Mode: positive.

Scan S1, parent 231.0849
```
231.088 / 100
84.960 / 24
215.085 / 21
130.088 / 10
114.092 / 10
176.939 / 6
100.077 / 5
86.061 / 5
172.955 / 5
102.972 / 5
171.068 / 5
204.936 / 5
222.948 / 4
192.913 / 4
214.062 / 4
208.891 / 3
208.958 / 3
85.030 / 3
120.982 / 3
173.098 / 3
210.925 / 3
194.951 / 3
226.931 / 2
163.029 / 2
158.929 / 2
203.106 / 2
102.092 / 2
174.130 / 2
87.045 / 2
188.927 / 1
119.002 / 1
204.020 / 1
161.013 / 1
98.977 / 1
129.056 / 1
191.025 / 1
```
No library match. No formula scored well. By mass alone: 87.045 C4H7O2+, 86.061 C4H8NO+, 85.030 C4H5O2+. Retention 0.3 min.

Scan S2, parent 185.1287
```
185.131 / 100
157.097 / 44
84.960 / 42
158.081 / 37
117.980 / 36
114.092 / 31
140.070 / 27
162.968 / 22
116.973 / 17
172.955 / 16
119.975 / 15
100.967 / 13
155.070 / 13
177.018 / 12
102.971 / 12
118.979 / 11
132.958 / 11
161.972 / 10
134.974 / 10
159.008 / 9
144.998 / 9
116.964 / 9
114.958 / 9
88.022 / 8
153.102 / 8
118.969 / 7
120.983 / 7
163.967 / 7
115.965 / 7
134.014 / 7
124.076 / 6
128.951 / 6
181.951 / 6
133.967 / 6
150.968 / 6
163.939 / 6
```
Tentative composition C9H17N2O2+. This scan alone may not settle the call. Some main peaks are unassigned, so the spectrum may be mixed. Retention 0.3 min.

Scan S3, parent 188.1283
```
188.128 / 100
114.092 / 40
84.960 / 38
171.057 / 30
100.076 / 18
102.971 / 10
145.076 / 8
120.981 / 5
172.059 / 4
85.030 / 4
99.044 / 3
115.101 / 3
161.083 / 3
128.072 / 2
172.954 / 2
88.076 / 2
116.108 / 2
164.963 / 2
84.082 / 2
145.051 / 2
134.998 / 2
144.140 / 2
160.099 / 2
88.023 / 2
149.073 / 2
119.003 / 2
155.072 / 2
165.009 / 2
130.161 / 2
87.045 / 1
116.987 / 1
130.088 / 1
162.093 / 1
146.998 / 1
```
Tentative composition C9H18NO3+. Retention 0.3 min.

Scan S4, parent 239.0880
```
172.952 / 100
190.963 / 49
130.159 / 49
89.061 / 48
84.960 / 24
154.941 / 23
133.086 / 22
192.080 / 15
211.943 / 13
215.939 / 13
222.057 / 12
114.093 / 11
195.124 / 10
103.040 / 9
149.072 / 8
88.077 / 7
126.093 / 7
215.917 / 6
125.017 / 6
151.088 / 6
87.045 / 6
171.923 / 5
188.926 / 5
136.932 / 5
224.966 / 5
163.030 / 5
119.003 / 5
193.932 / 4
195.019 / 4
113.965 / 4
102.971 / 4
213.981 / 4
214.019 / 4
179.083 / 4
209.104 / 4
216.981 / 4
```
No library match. No formula scored well. By mass alone: 89.061 C4H9O2+, 88.077 C4H10NO+, 87.045 C4H7O2+. Retention 0.4 min.

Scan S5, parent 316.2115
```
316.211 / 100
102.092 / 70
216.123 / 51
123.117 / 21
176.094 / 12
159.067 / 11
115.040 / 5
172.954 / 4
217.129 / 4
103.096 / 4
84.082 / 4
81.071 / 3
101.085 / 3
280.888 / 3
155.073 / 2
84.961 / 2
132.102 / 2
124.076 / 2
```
[M+H]+ of C16H29NO5; best candidate, uncertain: COC(=O)CCC(=O)OCCN1C(C)(C)CC(O)CC1(C)C. Class: Fatty Acyls. Retention 0.4 min.
Peak assignments: 81.071: C6H9+; 84.082: C5H10N+; 102.092: C5H12NO+; 115.040: C5H7O3+; 123.117: C9H15+; 159.067: C7H11O4+; 176.094: C7H14NO4+; 216.123: C10H18NO4+; 316.211: C16H30NO5+ precursor
Chance of each structure for C16H29NO5 [M+H]+: 0.61 COC(=O)CCC(=O)OCCN1C(C)(C)CC(O)CC1(C)C; 0.07 C=C(CC(=O)OC)OOCCN1C(C)(C)CC(O)CC1(C)C; 0.05 COC(=O)CCC(=O)OCCN1C(C)(C)CCC(O)C1(C)C; 0.27 not listed

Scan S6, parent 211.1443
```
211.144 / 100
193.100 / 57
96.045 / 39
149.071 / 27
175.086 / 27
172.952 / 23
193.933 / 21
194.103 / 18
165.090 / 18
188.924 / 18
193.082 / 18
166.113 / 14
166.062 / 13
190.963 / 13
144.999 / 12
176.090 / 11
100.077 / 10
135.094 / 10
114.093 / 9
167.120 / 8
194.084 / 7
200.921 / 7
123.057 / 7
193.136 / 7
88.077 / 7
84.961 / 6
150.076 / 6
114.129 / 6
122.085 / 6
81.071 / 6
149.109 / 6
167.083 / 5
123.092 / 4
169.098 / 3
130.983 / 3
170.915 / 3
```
The ion is C11H19N2O2+. This scan alone may not settle the call. Some main peaks are unassigned, so the spectrum may be mixed. Retention 0.4 min.

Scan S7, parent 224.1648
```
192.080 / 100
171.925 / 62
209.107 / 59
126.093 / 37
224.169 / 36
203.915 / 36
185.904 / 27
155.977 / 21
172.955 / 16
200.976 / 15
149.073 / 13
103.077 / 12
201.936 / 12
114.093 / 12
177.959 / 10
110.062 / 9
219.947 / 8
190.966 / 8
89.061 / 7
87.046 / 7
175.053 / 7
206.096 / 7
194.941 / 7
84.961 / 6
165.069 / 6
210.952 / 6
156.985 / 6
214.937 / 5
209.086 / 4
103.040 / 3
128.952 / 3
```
Tentative composition C11H23NNaO2+. This ion alone may not settle the call. Some main peaks are unassigned, so the spectrum may be mixed. Retention 0.4 min.

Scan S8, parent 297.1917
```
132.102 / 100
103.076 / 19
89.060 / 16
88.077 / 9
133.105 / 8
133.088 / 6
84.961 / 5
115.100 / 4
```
Tentative composition C13H29O7+. Some main peaks are unassigned, so the spectrum may be mixed. Retention 0.4 min.

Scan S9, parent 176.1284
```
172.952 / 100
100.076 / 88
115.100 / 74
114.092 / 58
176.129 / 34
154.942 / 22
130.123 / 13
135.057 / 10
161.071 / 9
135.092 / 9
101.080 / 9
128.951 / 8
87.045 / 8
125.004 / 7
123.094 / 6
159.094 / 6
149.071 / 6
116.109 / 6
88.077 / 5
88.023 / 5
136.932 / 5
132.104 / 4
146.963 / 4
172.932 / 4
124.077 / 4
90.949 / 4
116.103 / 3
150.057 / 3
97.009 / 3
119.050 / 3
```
Likely formula C8H17NO3 ([M+H]+, ion C8H18NO3+). Retention 0.4 min.
Peak assignments: 87.045: C4H7O2+; 88.077: C4H10NO+; 100.076: C5H10NO+; 114.092: C6H12NO+; 116.109: C6H14NO+; 130.123: C7H16NO+; 132.104: C6H14NO2+; 176.129: C8H18NO3+ precursor

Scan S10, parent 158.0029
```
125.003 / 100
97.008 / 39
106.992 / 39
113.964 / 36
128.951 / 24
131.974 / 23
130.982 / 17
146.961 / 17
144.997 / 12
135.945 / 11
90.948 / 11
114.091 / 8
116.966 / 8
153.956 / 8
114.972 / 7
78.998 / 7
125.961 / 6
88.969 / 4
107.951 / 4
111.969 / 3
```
Reads as inorganic or metal-containing ion. Retention 0.4 min.

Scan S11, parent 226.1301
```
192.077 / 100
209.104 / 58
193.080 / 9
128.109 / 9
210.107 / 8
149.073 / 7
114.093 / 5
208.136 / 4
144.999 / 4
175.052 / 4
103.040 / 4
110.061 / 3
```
Tentative composition C9H16N5O2+. Some main peaks are unassigned, so the spectrum may be mixed. Retention 0.4 min.

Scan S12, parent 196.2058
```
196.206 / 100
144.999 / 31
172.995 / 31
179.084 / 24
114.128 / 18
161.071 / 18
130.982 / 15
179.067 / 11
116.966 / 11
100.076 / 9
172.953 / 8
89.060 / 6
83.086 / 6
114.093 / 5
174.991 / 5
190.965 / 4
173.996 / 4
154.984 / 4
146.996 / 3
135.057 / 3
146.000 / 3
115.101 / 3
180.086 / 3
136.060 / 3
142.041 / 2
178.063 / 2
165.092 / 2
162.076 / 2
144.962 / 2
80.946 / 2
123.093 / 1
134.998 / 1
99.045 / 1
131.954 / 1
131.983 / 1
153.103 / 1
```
Tentative composition C13H26N+. This scan alone may not settle the call. Some main peaks are unassigned, so the spectrum may be mixed. Retention 0.5 min.

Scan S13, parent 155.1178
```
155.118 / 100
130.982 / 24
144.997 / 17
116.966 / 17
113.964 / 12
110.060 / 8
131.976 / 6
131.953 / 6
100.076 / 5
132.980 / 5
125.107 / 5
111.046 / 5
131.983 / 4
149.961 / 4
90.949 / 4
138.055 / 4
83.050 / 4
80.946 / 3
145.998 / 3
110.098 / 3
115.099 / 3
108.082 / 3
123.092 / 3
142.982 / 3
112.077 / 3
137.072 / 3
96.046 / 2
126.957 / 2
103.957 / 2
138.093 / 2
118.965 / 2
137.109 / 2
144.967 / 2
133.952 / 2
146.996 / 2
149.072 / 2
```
Likely formula C8H14N2O ([M+H]+, ion C8H15N2O+). Retention 0.5 min.

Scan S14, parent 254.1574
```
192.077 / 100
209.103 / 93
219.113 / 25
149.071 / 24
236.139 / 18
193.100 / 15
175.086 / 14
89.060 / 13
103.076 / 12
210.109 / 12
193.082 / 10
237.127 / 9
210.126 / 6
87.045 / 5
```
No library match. No formula scored well. By mass alone: 89.060 C4H9O2+. Retention 0.5 min.

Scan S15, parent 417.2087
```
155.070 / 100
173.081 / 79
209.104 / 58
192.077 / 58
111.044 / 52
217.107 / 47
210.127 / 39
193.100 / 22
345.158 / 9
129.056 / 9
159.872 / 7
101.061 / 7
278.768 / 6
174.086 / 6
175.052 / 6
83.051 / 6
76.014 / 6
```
Tentative composition C20H33O9+. This scan alone may not settle the call. Retention 0.5 min.
Peak assignments: 83.051: C5H7O+; 101.061: C5H9O2+; 111.044: C6H7O2+; 129.056: C6H9O3+; 209.104: C8H17O6+; 217.107: C10H17O5+; 345.158: C16H25O8+

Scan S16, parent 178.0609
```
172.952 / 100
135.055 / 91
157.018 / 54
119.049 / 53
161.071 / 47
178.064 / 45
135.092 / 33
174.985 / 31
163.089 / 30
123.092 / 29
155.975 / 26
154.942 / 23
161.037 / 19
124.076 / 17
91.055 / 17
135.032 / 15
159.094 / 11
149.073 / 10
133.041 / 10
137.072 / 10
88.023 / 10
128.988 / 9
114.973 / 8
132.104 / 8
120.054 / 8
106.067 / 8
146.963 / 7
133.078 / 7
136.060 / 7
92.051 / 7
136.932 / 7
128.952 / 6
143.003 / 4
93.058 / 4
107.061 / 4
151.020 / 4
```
Likely formula C8H7N3O2 ([M+H]+, ion C8H8N3O2+). Retention 0.5 min.

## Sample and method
Sample origin: Homo sapiens
Instrument: Q Exactive
Preparation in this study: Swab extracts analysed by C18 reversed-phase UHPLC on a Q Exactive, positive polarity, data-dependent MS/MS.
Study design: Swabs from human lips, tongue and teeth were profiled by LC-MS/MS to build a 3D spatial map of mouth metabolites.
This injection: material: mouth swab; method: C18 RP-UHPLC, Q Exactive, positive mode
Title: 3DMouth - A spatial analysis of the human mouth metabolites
Keywords: Human, Swab, Mouth, Teeth
